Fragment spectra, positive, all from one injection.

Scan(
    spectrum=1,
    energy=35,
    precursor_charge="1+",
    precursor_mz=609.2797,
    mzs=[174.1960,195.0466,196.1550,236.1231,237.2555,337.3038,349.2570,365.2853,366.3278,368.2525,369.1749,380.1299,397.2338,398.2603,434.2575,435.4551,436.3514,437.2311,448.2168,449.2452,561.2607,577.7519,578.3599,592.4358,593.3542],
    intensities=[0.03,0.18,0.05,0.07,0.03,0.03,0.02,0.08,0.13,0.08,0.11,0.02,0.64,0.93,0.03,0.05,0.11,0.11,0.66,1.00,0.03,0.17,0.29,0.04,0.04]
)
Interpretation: Likely Reserpine, COC(=O)C1C2CC3c4[nH]c5cc(OC)ccc5c4CCN3CC2CC(OC(=O)c2cc(OC)c(OC)c(OC)c2)C1OC or a close isomer (C33H40N2O9, [M+H]+). A better scan would help confirm this. Elutes at 26.1 min.
Candidates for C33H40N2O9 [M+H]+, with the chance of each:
Reserpine, COC(=O)C1C2CC3c4[nH]c5cc(OC)ccc5c4CCN3CC2CC(OC(=O)c2cc(OC)c(OC)c(OC)c2)C1OC, p=0.23
Methoserpidine, COC(=O)C1C2CC3c4[nH]c5ccc(OC)cc5c4CCN3CC2CC(OC(=O)c2cc(OC)c(OC)c(OC)c2)C1OC, p=0.08
none of these, p=0.69
Peak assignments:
m/z 365.2853 C26H37O+

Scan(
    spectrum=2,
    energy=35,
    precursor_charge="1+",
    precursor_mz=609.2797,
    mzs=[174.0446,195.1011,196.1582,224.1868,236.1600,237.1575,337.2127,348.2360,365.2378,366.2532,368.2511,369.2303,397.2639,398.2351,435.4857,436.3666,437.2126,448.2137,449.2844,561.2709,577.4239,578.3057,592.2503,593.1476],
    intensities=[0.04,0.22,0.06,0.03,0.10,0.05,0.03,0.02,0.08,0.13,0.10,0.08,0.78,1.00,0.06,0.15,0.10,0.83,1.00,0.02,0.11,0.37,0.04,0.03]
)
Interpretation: [M+H]+ of C33H40N2O9; best candidate, uncertain: Reserpine, COC(=O)C1C2CC3c4[nH]c5cc(OC)ccc5c4CCN3CC2CC(OC(=O)c2cc(OC)c(OC)c(OC)c2)C1OC. A better scan would help confirm this. Elutes at 26.4 min.
Candidates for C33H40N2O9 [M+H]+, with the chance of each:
Reserpine, COC(=O)C1C2CC3c4[nH]c5cc(OC)ccc5c4CCN3CC2CC(OC(=O)c2cc(OC)c(OC)c(OC)c2)C1OC, p=0.52
Methoserpidine, COC(=O)C1C2CC3c4[nH]c5ccc(OC)cc5c4CCN3CC2CC(OC(=O)c2cc(OC)c(OC)c(OC)c2)C1OC, p=0.07
COc1ccc2c3c([nH]c2c1)C1CC2C(CC(OC(=O)c4cc(OC)c(OC)c(OC)c4)C(OC)C2OC(C)=O)CN1CC3, p=0.03
none of these, p=0.38
Peak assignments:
m/z 592.2503 C33H38NO9+ (loss of NH3)
m/z 448.2137 C27H30NO5+
m/z 397.2639 C28H33N2+
m/z 195.1011 C11H15O3+

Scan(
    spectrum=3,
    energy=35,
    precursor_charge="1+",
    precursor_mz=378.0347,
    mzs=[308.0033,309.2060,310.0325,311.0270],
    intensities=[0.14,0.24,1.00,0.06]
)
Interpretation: Reads as inorganic or metal-containing ion. A better scan would help confirm this. Elutes at 26.2 min.

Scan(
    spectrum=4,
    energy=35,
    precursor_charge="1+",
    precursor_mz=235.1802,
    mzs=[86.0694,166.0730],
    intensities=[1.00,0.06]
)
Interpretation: Best ion formula, uncertain: C14H23N2O+. Some main peaks are unassigned, so the spectrum may be mixed. Elutes at 26.1 min.

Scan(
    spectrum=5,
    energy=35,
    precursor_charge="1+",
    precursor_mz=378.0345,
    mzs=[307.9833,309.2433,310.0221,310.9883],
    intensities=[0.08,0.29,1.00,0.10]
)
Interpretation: Reads as inorganic or metal-containing ion. A better scan would help confirm this. Elutes at 26.3 min.

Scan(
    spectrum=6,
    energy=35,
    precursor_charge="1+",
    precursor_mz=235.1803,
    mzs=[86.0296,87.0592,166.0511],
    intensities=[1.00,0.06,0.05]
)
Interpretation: Best ion formula, uncertain: C14H23N2O+. A better scan would help confirm this. Some main peaks are unassigned, so the spectrum may be mixed. Elutes at 26.3 min.

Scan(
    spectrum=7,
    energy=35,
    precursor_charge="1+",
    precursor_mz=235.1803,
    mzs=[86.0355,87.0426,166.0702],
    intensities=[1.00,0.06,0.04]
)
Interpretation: Best ion formula, uncertain: C14H23N2O+. Some main peaks are unassigned, so the spectrum may be mixed. Elutes at 26.2 min.

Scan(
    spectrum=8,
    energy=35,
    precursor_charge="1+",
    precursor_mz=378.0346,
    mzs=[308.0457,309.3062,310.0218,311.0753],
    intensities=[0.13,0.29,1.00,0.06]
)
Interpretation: Reads as inorganic or metal-containing ion. A better scan would help confirm this. Elutes at 26.1 min.

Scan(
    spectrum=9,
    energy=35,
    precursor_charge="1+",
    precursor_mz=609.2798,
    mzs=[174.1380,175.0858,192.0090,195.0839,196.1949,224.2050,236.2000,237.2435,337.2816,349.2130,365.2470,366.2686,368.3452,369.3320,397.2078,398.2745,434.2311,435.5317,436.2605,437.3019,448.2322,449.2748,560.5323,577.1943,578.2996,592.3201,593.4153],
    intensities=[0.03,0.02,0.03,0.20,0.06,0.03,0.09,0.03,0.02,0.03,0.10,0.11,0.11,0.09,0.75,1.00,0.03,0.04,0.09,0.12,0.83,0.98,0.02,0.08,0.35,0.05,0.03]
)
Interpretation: [M+H]+ of C33H40N2O9; best candidate, uncertain: Reserpine, COC(=O)C1C2CC3c4[nH]c5cc(OC)ccc5c4CCN3CC2CC(OC(=O)c2cc(OC)c(OC)c(OC)c2)C1OC. A better scan would help confirm this. Elutes at 26.4 min.
Candidates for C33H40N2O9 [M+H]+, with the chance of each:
Reserpine, COC(=O)C1C2CC3c4[nH]c5cc(OC)ccc5c4CCN3CC2CC(OC(=O)c2cc(OC)c(OC)c(OC)c2)C1OC, p=0.52
Methoserpidine, COC(=O)C1C2CC3c4[nH]c5ccc(OC)cc5c4CCN3CC2CC(OC(=O)c2cc(OC)c(OC)c(OC)c2)C1OC, p=0.07
COc1ccc2c3c([nH]c2c1)C1CC2C(CC(OC(=O)c4cc(OC)c(OC)c(OC)c4)C(OC)C2OC(C)=O)CN1CC3, p=0.03
none of these, p=0.38
Peak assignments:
m/z 448.2322 C24H34NO7+
m/z 236.2000 C15H26NO+

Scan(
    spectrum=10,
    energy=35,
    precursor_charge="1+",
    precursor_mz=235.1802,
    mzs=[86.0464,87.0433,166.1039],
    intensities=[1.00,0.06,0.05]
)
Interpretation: Best ion formula, uncertain: C14H23N2O+. A better scan would help confirm this. Elutes at 26.3 min.

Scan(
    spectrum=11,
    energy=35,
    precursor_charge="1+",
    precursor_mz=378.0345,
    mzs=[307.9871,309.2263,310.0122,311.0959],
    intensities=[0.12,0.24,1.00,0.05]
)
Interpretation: Reads as inorganic or metal-containing ion. A better scan would help confirm this. Elutes at 26.2 min.

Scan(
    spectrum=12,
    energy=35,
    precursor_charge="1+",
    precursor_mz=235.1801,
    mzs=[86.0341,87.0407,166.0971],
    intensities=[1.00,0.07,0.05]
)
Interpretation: Best ion formula, uncertain: C14H23N2O+. A better scan would help confirm this. Some main peaks are unassigned, so the spectrum may be mixed. Elutes at 26.2 min.

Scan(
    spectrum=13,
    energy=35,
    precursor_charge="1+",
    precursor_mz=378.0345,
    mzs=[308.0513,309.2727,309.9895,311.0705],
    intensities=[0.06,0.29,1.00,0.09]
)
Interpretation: Reads as inorganic or metal-containing ion. A better scan would help confirm this. Elutes at 26.4 min.

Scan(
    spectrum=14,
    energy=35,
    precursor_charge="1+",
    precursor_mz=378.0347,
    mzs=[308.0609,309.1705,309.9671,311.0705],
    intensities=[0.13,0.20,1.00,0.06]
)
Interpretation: Reads as inorganic or metal-containing ion. A better scan would help confirm this. Elutes at 26.2 min.

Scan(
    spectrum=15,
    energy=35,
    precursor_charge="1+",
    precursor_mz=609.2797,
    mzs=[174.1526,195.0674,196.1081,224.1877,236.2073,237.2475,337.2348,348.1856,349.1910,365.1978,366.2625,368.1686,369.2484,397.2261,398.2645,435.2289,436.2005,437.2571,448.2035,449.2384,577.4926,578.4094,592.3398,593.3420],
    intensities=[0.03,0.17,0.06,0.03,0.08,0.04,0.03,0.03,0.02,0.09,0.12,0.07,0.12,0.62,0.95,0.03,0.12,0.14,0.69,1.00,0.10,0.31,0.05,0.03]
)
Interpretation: [M+H]+ of C33H40N2O9; best candidate, uncertain: Reserpine, COC(=O)C1C2CC3c4[nH]c5cc(OC)ccc5c4CCN3CC2CC(OC(=O)c2cc(OC)c(OC)c(OC)c2)C1OC. Elutes at 26.3 min.
Candidates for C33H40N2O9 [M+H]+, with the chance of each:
Reserpine, COC(=O)C1C2CC3c4[nH]c5cc(OC)ccc5c4CCN3CC2CC(OC(=O)c2cc(OC)c(OC)c(OC)c2)C1OC, p=0.62
none of these, p=0.38
Peak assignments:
m/z 397.2261 C27H29N2O+
m/z 368.1686 C18H26NO7+

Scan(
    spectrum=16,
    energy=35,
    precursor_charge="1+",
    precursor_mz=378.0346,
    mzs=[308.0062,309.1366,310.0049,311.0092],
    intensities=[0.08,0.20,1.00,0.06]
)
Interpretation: Reads as inorganic or metal-containing ion. A better scan would help confirm this. Elutes at 26.1 min.

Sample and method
Listed for the study as a whole: Jatropha curcas, blank sample
Mass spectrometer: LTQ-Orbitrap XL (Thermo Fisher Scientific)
Run details: dev stage: stage 2; tissue: fruit; organism: Jatropha curcas
Project: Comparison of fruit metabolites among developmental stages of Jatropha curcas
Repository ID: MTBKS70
